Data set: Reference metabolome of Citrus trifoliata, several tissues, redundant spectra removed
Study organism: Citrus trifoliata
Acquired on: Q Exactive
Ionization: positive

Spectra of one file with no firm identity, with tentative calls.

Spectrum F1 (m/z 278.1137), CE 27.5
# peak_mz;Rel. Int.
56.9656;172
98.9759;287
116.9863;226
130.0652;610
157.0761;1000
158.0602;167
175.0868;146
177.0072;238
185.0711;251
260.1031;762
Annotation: Best ion formula, uncertain: C13H16N3O4+.
Peak formulas, by exact mass: 130.0652 C9H8N+; 157.0761 C10H9N2+; 158.0602 C10H8NO+; 175.0868 C10H11N2O+; 185.0711 C11H9N2O+ loss of C2H7NO3; 260.1031 C13H14N3O3+ loss of H2O

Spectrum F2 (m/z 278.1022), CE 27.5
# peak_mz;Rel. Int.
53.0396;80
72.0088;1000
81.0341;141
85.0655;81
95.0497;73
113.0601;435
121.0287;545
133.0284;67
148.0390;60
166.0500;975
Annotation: Low-mass fragments fit 113.0601 C6H9O2+, 95.0497 C6H7O+. Formula: undetermined. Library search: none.

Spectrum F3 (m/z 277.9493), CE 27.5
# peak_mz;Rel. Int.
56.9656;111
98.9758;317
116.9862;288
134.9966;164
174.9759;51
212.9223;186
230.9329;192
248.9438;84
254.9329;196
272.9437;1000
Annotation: Likely inorganic or metal-containing ion.

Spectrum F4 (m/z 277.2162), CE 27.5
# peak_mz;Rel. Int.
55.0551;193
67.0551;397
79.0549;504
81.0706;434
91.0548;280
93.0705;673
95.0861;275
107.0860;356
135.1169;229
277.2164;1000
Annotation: Tentatively the lipid FA 18:3;O (C18H30O3, [M+H-H2O]+).
Peak formulas, by exact mass: 55.0551 C4H7+; 67.0551 C5H7+; 79.0549 C6H7+; 81.0706 C6H9+; 91.0548 C7H7+; 93.0705 C7H9+; 95.0861 C7H11+; 107.0860 C8H11+; 135.1169 C10H15+; 277.2164 C18H29O2+ (precursor)

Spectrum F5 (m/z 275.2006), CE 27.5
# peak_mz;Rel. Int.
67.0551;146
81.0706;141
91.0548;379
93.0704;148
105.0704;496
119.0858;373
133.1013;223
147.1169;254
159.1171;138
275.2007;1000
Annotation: Low-mass fragments fit 159.1171 C12H15+, 147.1169 C11H15+, 133.1013 C10H13+, 119.0858 C9H11+, 105.0704 C8H9+, 93.0704 C7H9+, 91.0548 C7H7+. Commonly read as 91.0548 (benzyl or tropylium), though other structures fit. Formula: undetermined. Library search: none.

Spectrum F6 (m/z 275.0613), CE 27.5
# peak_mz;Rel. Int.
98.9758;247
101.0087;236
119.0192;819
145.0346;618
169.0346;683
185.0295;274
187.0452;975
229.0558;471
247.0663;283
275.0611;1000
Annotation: Losses from the precursor: CO to 247.0663, CH2O2 to 229.0558. Formula: undetermined. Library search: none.

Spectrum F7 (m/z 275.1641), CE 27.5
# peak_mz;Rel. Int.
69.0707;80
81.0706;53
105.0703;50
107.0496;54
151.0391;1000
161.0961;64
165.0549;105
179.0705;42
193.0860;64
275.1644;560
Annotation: [M+H]+ of C17H22O3; a weak lead is 3-geranyl-4-hydroxybenzoate, CC(C)=CCCC(C)=CCc1cc(C(=O)O)ccc1O or something close to it.
Peak formulas, by exact mass: 69.0707 C5H9+; 81.0706 C6H9+; 105.0703 C8H9+; 107.0496 C7H7O+; 151.0391 C8H7O3+; 161.0961 C11H13O+; 165.0549 C9H9O3+; 179.0705 C10H11O3+ loss of C7H12; 193.0860 C11H13O3+ loss of C6H10; 275.1644 C17H23O3+ (precursor)
Structure candidates for C17H22O3 [M+H]+, most likely first: 3-geranyl-4-hydroxybenzoate, CC(C)=CCCC(C)=CCc1cc(C(=O)O)ccc1O (0.43); CC1(C)CCCC2(C)Oc3ccc(C(=O)O)cc3CC12 (0.04); none of these (0.53)

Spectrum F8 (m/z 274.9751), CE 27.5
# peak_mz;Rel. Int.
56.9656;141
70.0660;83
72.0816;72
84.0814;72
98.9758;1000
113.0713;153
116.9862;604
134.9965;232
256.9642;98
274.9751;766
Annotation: Likely inorganic or metal-containing ion.

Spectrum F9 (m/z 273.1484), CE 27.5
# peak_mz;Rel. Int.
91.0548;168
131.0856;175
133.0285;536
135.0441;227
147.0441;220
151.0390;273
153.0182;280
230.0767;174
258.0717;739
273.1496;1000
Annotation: Ion formula C17H21O3+; adduct and structure open.
Peak formulas, by exact mass: 91.0548 C7H7+; 131.0856 C10H11+; 133.0285 C8H5O2+; 135.0441 C8H7O2+; 147.0441 C9H7O2+; 151.0390 C8H7O3+; 273.1496 C17H21O3+ (precursor)

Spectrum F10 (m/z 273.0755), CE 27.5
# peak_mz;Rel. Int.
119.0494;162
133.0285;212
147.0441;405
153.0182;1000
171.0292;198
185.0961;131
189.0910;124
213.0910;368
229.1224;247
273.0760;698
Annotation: Likely Naringenin chalcone, O=C(C=Cc1ccc(O)cc1)c1c(O)cc(O)cc1O or a close isomer (C15H12O5, [M+H]+).
Peak formulas, by exact mass: 119.0494 C8H7O+; 133.0285 C8H5O2+; 147.0441 C9H7O2+; 153.0182 C7H5O4+; 171.0292 C7H7O5+; 185.0961 C13H13O+ loss of C2O4; 189.0910 C12H13O2+ loss of C3O3; 273.0760 C15H13O5+ (precursor)
Structure candidates for C15H12O5 [M+H]+, most likely first: Naringenin chalcone, O=C(C=Cc1ccc(O)cc1)c1c(O)cc(O)cc1O (0.46); naringenin, O=C1CC(c2ccc(O)cc2)Oc2cc(O)cc(O)c21 (0.32); none of these (0.22)

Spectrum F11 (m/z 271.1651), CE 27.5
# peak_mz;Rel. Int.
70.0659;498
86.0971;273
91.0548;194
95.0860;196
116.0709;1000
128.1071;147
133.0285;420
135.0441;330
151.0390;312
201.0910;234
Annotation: Low-mass fragments fit 128.1071 C7H14NO+, 116.0709 C5H10NO2+, 95.0860 C7H11+, 91.0548 C7H7+. Commonly read as 91.0548 (benzyl or tropylium), though other structures fit. Formula: undetermined. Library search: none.

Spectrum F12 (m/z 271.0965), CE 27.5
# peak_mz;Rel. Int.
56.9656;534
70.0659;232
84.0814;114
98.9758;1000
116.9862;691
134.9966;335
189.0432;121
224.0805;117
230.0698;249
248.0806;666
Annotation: Likely calcium adduct ion: CaC10H19N2O4+.

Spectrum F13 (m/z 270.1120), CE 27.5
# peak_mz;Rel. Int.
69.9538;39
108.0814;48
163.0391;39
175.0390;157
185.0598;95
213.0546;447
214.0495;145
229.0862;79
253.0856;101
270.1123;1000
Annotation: Best ion formula, uncertain: C16H16NO3+.
Peak formulas, by exact mass: 108.0814 C7H10N+; 163.0391 C9H7O3+; 175.0390 C10H7O3+ loss of C6H9N; 185.0598 C12H9O2+ loss of C4H7NO; 213.0546 C13H9O3+ loss of C3H7N; 214.0495 C12H8NO3+ loss of C4H8; 229.0862 C14H13O3+ loss of C2H3N; 253.0856 C16H13O3+ loss of NH3; 270.1123 C16H16NO3+ (precursor)

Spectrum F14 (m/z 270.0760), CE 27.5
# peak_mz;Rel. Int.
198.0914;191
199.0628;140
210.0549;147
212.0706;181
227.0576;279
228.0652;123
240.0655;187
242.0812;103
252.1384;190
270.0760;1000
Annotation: Losses from the precursor: CO to 242.0812, CH2O to 240.0655, C2H2O to 228.0652, C2H4O2 to 210.0549. Formula: undetermined. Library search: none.

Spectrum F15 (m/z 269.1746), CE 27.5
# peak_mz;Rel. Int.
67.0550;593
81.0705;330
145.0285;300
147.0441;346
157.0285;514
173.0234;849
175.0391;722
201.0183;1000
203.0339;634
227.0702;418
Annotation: Best ion formula, uncertain: C15H25O4+. Some main peaks are unassigned, so the spectrum may be mixed.

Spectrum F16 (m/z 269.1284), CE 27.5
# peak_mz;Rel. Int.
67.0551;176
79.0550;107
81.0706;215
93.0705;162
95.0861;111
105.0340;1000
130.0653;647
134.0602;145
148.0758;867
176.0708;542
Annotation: Best ion formula, uncertain: C16H17N2O2+.
Peak formulas, by exact mass: 67.0551 C5H7+; 79.0550 C6H7+; 81.0706 C6H9+; 93.0705 C7H9+; 95.0861 C7H11+; 105.0340 C7H5O+; 130.0653 C9H8N+; 134.0602 C8H8NO+; 148.0758 C9H10NO+; 176.0708 C10H10NO2+ loss of C6H7N
Structure candidates for C16H16N2O2 [M+H]+, most likely first: N-(3-anilino-3-oxopropyl)benzamide, O=C(CCNC(=O)c1ccccc1)Nc1ccccc1 (0.09); Nc1ccccc1C(=O)CCNC(=O)c1ccccc1 (in silico) (0.04); none of these (0.87)

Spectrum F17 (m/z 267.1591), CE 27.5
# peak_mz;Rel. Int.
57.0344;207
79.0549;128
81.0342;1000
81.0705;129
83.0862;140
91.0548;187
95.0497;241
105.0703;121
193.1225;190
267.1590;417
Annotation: Likely formula C15H22O4 ([M+H]+, ion C15H23O4+).
Peak formulas, by exact mass: 57.0344 C3H5O+; 79.0549 C6H7+; 81.0342 C5H5O+; 81.0705 C6H9+; 83.0862 C6H11+; 91.0548 C7H7+; 95.0497 C6H7O+; 105.0703 C8H9+; 193.1225 C12H17O2+ loss of C3H6O2; 267.1590 C15H23O4+ (precursor)
Structure candidates for C15H22O4 [M+H]+, most likely first: O=C(CCCCCCCc1ccco1)OCC1CO1 (in silico) (0.14); none of these (0.86)

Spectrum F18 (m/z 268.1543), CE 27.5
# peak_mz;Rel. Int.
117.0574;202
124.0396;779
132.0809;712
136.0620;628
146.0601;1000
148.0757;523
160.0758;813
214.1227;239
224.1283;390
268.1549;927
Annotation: Likely formula C14H21NO4 ([M+H]+, ion C14H22NO4+).
Peak formulas, by exact mass: 117.0574 C8H7N+•; 124.0396 C6H6NO2+; 132.0809 C9H10N+; 146.0601 C9H8NO+; 148.0757 C9H10NO+; 214.1227 C14H16NO+ loss of 3 H2O; 224.1283 C12H18NO3+ loss of C2H4O; 268.1549 C14H22NO4+ (precursor)
Structure candidates for C14H21NO4 [M+H]+, most likely first: 3,5-diethoxycarbonyl-1,4-dihydrocollidine, CCOC(=O)C1=C(C)NC(C)=C(C(=O)OCC)C1C (0.14); none of these (0.86)

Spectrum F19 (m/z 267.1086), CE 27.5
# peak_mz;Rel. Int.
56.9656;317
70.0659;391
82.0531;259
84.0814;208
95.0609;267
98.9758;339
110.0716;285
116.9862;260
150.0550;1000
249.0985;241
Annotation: Likely formula C11H14N4O4 ([M+H]+, ion C11H15N4O4+).
Peak formulas, by exact mass: 70.0659 C4H8N+; 84.0814 C5H10N+; 95.0609 C5H7N2+; 110.0716 C5H8N3+; 150.0550 C8H8NO2+; 249.0985 C11H13N4O3+ loss of H2O

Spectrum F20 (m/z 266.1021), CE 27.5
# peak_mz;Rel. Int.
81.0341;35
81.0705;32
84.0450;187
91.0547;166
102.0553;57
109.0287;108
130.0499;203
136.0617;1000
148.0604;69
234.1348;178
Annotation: Likely formula C13H15NO5 ([M+H]+, ion C13H16NO5+).

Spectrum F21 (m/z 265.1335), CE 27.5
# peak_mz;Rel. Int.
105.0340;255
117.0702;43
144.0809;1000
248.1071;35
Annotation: Likely N-[2-(1H-indol-3-yl)ethyl]benzamide, O=C(NCCc1c[nH]c2ccccc12)c1ccccc1 (C17H16N2O, [M+H]+). Likely class: Indoles and derivatives.
Peak formulas, by exact mass: 105.0340 C7H5O+ benzoyl; 117.0702 C9H9+; 144.0809 C10H10N+ (*CCc1c[nH]c2ccccc12)
Structure candidates for C17H16N2O [M+H]+, most likely first: N-[2-(1H-indol-3-yl)ethyl]benzamide, O=C(NCCc1c[nH]c2ccccc12)c1ccccc1 (0.73); none of these (0.27)

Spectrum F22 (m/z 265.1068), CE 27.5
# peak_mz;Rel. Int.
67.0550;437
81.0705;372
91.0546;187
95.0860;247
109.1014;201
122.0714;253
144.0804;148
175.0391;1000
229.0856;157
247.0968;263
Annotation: Best ion formula, uncertain: C14H17O5+.
Peak formulas, by exact mass: 67.0550 C5H7+; 81.0705 C6H9+; 91.0546 C7H7+; 95.0860 C7H11+; 109.1014 C8H13+; 175.0391 C10H7O3+ loss of C4H10O2; 229.0856 C14H13O3+ loss of 2 H2O; 247.0968 C14H15O4+ loss of H2O

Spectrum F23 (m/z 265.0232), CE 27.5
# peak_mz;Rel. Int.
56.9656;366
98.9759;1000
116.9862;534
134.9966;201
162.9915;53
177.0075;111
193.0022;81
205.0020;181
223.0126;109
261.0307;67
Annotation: Likely calcium adduct ion: CaC7H13O8+.

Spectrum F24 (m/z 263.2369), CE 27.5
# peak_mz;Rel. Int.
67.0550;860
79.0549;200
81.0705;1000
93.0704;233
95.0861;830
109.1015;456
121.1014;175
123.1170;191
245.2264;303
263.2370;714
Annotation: Ion formula C18H31O+; adduct and structure open. Likely class: Fatty Acyls.
Peak formulas, by exact mass: 67.0550 C5H7+; 79.0549 C6H7+; 81.0705 C6H9+; 93.0704 C7H9+; 95.0861 C7H11+; 109.1015 C8H13+; 121.1014 C9H13+; 123.1170 C9H15+; 245.2264 C18H29+ loss of H2O; 263.2370 C18H31O+ (precursor)

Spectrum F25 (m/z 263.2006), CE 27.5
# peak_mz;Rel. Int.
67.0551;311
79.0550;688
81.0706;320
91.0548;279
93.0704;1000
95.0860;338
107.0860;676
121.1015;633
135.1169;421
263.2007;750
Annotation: Tentatively the lipid FA 17:3;O (C17H28O3, [M+H-H2O]+).
Peak formulas, by exact mass: 67.0551 C5H7+; 79.0550 C6H7+; 81.0706 C6H9+; 91.0548 C7H7+; 93.0704 C7H9+; 95.0860 C7H11+; 107.0860 C8H11+; 121.1015 C9H13+; 135.1169 C10H15+; 263.2007 C17H27O2+ (precursor)

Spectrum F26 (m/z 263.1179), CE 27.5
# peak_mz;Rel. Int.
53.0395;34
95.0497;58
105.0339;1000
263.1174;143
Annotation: Likely formula C17H14N2O ([M+H]+, ion C17H15N2O+).
Peak formulas, by exact mass: 95.0497 C6H7O+; 105.0339 C7H5O+; 263.1174 C17H15N2O+ (precursor)

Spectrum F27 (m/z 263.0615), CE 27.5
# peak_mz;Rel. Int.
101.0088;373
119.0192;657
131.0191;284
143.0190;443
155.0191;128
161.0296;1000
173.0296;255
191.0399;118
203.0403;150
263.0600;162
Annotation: Losses from the precursor: C2H4O2 to 203.0403, C5H8O4 to 131.0191, C6H10O5 to 101.0088. Formula: undetermined. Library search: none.

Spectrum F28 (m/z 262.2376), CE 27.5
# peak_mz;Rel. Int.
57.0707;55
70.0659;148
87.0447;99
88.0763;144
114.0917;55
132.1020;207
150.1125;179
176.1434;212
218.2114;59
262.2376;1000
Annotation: Ion formula C14H32NO3+; adduct and structure open. Likely class: Organonitrogen compounds.
Peak formulas, by exact mass: 57.0707 C4H9+; 70.0659 C4H8N+; 87.0447 C4H7O2+; 88.0763 C4H10NO+; 114.0917 C6H12NO+; 132.1020 C6H14NO2+; 150.1125 C6H16NO3+; 218.2114 C12H28NO2+ loss of C2H4O; 262.2376 C14H32NO3+ (precursor)

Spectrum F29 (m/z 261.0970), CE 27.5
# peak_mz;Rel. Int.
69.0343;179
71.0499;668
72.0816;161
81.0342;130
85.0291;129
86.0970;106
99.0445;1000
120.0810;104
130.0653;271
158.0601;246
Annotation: Losses from the precursor: C6H10O5 to 99.0445, C6H12O6 to 81.0342. Low-mass fragments fit 130.0653 C9H8N+, 120.0810 C8H10N+, 99.0445 C5H7O2+. Commonly read as 130.0653 (indole methylene), though other structures fit. Formula: undetermined. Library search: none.

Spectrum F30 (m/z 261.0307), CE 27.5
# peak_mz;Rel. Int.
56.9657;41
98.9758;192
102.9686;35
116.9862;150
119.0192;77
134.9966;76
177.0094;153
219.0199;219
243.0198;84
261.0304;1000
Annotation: Losses from the precursor: H2O to 243.0198, C2H2O to 219.0199. Formula: undetermined. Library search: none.

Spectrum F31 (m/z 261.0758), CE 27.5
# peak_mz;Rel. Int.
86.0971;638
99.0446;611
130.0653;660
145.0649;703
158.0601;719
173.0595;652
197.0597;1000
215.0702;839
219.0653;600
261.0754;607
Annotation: Losses from the precursor: C2H2O to 219.0653, CH2O2 to 215.0702, CH2O2 + H2O to 197.0597. Low-mass fragments fit 130.0653 C9H8N+, 99.0446 C5H7O2+. Commonly read as 130.0653 (indole methylene), though other structures fit. Formula: undetermined. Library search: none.

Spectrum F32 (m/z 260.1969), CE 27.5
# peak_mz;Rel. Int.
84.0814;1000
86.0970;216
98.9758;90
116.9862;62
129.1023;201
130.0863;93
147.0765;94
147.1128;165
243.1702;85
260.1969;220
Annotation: [M+H]+ of C12H25N3O3; a weak lead is H-Lys-Leu-OH, CC(C)CC(NC(=O)C(N)CCCCN)C(=O)O or something close to it. Likely class: Carboxylic acids and derivatives.
Peak formulas, by exact mass: 84.0814 C5H10N+; 86.0970 C5H12N+; 129.1023 C6H13N2O+; 130.0863 C6H12NO2+; 147.0765 C5H11N2O3+; 147.1128 C6H15N2O2+; 243.1702 C12H23N2O3+ loss of NH3; 260.1969 C12H26N3O3+ (precursor)
Structure candidates for C12H25N3O3 [M+H]+, most likely first: H-Lys-Leu-OH, CC(C)CC(NC(=O)C(N)CCCCN)C(=O)O (0.55); Lysyl-Isoleucine, CCC(C)C(NC(=O)C(N)CCCCN)C(=O)O (0.04); none of these (0.41)

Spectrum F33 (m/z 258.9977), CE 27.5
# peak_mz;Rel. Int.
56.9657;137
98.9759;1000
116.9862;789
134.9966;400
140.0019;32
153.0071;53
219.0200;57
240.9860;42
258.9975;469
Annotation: Likely inorganic or metal-containing ion.

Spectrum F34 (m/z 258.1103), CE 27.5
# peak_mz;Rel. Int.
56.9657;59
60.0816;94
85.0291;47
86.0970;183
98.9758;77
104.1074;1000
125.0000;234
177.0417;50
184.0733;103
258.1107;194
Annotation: Low-mass fragments fit 104.1074 C5H14NO+. Commonly read as 104.1074 (choline), though other structures fit. Candidate ion formulas, none certain: C8H21NO6P+ (40% of fragment height). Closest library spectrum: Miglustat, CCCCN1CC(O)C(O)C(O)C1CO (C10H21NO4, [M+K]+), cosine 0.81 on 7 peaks; too weak to name it.
